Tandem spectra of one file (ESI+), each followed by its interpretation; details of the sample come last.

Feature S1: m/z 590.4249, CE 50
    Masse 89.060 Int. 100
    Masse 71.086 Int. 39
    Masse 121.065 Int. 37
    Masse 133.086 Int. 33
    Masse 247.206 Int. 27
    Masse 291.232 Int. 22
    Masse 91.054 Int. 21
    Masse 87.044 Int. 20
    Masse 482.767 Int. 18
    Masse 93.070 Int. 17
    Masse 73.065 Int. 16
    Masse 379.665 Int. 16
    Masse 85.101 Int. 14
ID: [M+NH4]+ of C31H56O9; a weak lead is CCCCCCCCCc1ccc(OCCOCCOCCOCCOCCOCCOCCOCCO)cc1 or something close to it. Class: Phenol ethers. Retention time: 0.8 min.
Assigned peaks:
71.086 C5H11+
73.065 C4H9O+
85.101 C6H13+
87.044 C4H7O2+
91.054 C7H7+
93.070 C7H9+
121.065 C8H9O+
247.206 C17H27O+
291.232 C19H31O2+
Candidates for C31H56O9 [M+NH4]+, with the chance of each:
42% CCCCCCCCCc1ccc(OCCOCCOCCOCCOCCOCCOCCOCCO)cc1
7% CCCCCCC(C)(C)c1ccc(OCCOCCOCCOCCOCCOCCOCCOCCO)cc1
3% CCC(C)CCC(CC)c1ccc(OCCOCCOCCOCCOCCOCCOCCOCCO)cc1
48% none of these

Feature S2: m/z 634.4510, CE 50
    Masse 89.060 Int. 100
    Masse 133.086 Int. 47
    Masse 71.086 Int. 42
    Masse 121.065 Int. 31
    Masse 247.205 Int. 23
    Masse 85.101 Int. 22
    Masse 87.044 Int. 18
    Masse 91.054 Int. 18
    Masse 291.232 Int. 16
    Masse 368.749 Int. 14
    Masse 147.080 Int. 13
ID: Tentatively Nonoxynol-9, CCCCCCCCCc1ccc(OCCOCCOCCOCCOCCOCCOCCOCCOCCO)cc1 (C33H60O10, [M+NH4]+). Retention time: 0.8 min.
Assigned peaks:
71.086 C5H11+
85.101 C6H13+
87.044 C4H7O2+
89.060 C4H9O2+
91.054 C7H7+
121.065 C8H9O+
133.086 C6H13O3+
147.080 C10H11O+
247.205 C17H27O+
291.232 C19H31O2+
Candidates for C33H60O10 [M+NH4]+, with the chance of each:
52% Nonoxynol-9, CCCCCCCCCc1ccc(OCCOCCOCCOCCOCCOCCOCCOCCOCCO)cc1
8% CCCCCCC(C)(C)c1ccc(OCCOCCOCCOCCOCCOCCOCCOCCOCCO)cc1
6% CCC(C)CC(C)(CC)c1ccc(OCCOCCOCCOCCOCCOCCOCCOCCOCCO)cc1
6% CCC(C)CCC(CC)c1ccc(OCCOCCOCCOCCOCCOCCOCCOCCOCCO)cc1
28% none of these

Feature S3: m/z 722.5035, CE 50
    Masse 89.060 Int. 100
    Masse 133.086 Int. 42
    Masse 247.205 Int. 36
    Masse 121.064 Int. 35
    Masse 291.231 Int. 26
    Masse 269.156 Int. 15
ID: Best ion formula, uncertain: C37H72NO12+. The call may need more than this one scan. Retention time: 0.8 min.
Assigned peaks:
89.060 C4H9O2+
121.064 C8H9O+
133.086 C6H13O3+
247.205 C17H27O+
291.231 C19H31O2+
Candidates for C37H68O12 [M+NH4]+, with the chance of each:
16% CCCCCCCCCc1ccc(OCCOCCOCCOCCOCCOCCOCCOCCOCCOCCOCCO)cc1
84% none of these

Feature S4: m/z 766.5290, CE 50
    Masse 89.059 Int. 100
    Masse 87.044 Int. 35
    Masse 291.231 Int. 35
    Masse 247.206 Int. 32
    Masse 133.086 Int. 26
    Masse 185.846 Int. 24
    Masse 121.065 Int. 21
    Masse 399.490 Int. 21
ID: Tentatively CCCCCCCCCc1ccc(OCCOCCOCCOCCOCCOCCOCCOCCOCCOCCOCCOCCO)cc1 (C39H72O13, [M+NH4]+). Retention time: 0.8 min.
Assigned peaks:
87.044 C4H7O2+
89.059 C4H9O2+
121.065 C8H9O+
133.086 C6H13O3+
247.206 C17H27O+
291.231 C19H31O2+
Candidates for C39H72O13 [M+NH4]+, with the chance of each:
68% CCCCCCCCCc1ccc(OCCOCCOCCOCCOCCOCCOCCOCCOCCOCCOCCOCCO)cc1
32% none of these

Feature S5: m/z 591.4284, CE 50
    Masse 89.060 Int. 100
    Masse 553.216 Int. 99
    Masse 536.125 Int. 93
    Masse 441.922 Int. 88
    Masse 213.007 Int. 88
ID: Ion formula C31H60NO9+; adduct and structure open. What was isolated is the M+1 isotope of that ion. Retention time: 0.8 min.

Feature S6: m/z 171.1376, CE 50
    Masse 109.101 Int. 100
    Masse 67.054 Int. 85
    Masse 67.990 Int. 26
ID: Ion C10H19O2+, likely [M+H]+ of C10H18O2; structure open. Retention time: 0.8 min.
Assigned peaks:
67.054 C5H7+ (C5H12O2 lost)
109.101 C8H13+ (C2H6O2 lost)

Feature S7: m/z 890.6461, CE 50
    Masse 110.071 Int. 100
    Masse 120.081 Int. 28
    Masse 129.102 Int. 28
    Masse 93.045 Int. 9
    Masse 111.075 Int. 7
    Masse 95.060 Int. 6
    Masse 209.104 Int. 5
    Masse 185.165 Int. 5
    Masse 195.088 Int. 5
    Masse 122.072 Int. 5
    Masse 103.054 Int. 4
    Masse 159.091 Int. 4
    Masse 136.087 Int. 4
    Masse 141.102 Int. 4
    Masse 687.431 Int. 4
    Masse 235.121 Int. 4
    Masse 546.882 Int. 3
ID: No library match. No confident formula. By mass alone: 129.102 C6H13N2O+, 120.081 C8H10N+, 110.071 C5H8N3+, 95.060 C5H7N2+, 93.045 C5H5N2+. Possible markers: 120.081 (phenylalanine immonium), 110.071 (histidine immonium). The spectrum may be mixed. Retention time: 1.0 min.

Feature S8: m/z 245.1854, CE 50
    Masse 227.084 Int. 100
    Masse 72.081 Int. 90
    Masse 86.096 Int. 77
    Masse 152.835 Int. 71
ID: Best ion formula, uncertain: C12H25N2O3+. Much of the strong signal is not assigned to this ion. The spectrum may be mixed. Retention time: 1.6 min.

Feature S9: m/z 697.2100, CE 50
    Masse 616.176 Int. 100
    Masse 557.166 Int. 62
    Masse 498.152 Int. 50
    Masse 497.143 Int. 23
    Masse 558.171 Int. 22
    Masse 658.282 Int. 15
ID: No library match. Tentative formulas, best first: C33H38NaO15+ (90% of fragment height). Retention time: 3.0 min.

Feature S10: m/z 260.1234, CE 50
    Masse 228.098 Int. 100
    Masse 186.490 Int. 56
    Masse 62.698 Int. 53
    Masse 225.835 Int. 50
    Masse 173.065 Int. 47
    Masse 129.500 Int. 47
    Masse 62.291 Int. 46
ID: Best ion formula, uncertain: C10H18N3O5+. Much of the strong signal is not assigned to this ion. Retention time: 4.5 min.

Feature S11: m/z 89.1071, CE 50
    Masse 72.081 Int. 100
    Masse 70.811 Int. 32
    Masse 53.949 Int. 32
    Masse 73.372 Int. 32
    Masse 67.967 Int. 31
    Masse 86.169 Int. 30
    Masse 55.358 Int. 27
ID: Ion C4H13N2+, likely [M+H]+ of C4H12N2; structure open. Much of the strong signal is not assigned to this ion. Retention time: 6.6 min.

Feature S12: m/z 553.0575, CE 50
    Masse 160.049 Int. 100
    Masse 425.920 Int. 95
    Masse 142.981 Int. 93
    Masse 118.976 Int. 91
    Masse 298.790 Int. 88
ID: Reads as inorganic or metal-containing ion. Retention time: 8.3 min.

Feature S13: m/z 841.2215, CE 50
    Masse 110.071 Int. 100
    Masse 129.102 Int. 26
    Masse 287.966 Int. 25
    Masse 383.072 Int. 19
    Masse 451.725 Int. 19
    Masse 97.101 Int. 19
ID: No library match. No confident formula. By mass alone: 129.102 C6H13N2O+, 110.071 C5H8N3+, 97.101 C7H13+. Possible markers: 110.071 (histidine immonium). The spectrum may be mixed. Retention time: 10.4 min.

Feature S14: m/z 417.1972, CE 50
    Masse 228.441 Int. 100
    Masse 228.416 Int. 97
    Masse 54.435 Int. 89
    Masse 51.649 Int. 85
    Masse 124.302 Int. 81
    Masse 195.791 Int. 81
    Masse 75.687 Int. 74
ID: Ion formula C17H29N4O8+; adduct and structure open. A better scan would help confirm this. Much of the strong signal is not assigned to this ion. Retention time: 11.3 min.

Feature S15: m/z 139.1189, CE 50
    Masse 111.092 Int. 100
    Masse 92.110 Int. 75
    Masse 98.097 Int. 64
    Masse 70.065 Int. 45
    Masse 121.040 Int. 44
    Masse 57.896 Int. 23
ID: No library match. No confident formula. The spectrum may be mixed. Retention time: 11.5 min.

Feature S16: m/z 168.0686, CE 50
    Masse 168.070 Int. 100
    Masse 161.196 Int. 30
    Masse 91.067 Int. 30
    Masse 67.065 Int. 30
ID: Ion formula C5H14NO3S+; adduct and structure open. Possibly formed in the source. Retention time: 12.4 min.

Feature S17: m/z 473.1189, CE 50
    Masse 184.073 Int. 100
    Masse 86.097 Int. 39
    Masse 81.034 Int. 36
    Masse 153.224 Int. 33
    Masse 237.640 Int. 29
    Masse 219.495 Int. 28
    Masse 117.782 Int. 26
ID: Ion formula C14H27N4O10P2+; adduct and structure open. Class: Organooxygen compounds. A better scan would help confirm this. Retention time: 12.7 min.
Assigned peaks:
81.034 C5H5O+
86.097 C5H12N+
184.073 C5H15NO4P+

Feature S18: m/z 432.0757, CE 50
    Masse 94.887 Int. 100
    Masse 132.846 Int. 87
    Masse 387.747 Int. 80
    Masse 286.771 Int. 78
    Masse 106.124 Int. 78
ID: Reads as inorganic or metal-containing ion. Retention time: 13.3 min.

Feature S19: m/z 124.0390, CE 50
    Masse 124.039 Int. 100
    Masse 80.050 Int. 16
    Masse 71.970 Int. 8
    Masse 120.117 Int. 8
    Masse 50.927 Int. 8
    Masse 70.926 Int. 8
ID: Ion C6H6NO2+, likely [M+H]+ of C6H5NO2; structure open. Retention time: 13.5 min.

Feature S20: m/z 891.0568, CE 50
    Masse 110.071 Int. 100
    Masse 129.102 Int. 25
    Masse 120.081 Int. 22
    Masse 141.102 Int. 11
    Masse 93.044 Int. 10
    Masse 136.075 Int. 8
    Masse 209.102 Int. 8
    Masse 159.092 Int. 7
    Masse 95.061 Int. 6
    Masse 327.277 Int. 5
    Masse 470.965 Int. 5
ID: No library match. No confident formula. By mass alone: 159.092 C10H11N2+, 141.102 C7H13N2O+, 136.075 C8H10NO+, 129.102 C6H13N2O+, 120.081 C8H10N+, 110.071 C5H8N3+, 95.061 C5H7N2+, 93.044 C5H5N2+. Possible markers: 120.081 (phenylalanine immonium), 110.071 (histidine immonium). The spectrum may be mixed. Retention time: 13.6 min.

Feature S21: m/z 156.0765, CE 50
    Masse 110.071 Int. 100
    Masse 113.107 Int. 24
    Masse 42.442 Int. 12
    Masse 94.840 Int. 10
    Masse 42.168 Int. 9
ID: histidine, NC(Cc1c[nH]cn1)C(=O)O; C6H9N3O2, [M+H]+. No standard was run. Retention time: 13.7 min.
Assigned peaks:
110.071 C5H8N3+ histidine immonium
Candidates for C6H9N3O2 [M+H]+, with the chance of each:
92% histidine, NC(Cc1c[nH]cn1)C(=O)O
8% none of these

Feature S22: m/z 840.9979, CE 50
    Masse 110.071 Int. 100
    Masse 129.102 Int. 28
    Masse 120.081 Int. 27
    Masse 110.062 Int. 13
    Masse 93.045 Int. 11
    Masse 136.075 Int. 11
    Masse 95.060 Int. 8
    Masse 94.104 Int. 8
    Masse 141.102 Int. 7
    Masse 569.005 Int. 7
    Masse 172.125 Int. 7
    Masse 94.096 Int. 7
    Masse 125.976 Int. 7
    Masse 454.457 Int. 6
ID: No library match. No confident formula. By mass alone: 141.102 C7H13N2O+, 136.075 C8H10NO+, 129.102 C6H13N2O+, 120.081 C8H10N+, 110.071 C5H8N3+, 95.060 C5H7N2+, 93.045 C5H5N2+. Possible markers: 120.081 (phenylalanine immonium), 110.071 (histidine immonium). The spectrum may be mixed. Retention time: 13.8 min.

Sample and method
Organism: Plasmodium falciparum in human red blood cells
MS platform: Thermo Orbitrap Exploris 240
Time: 8 h
Health: infected
Strain: PfD7-GFP
Material: red blood cells
Treatment: vehicle (DMSO)
Sample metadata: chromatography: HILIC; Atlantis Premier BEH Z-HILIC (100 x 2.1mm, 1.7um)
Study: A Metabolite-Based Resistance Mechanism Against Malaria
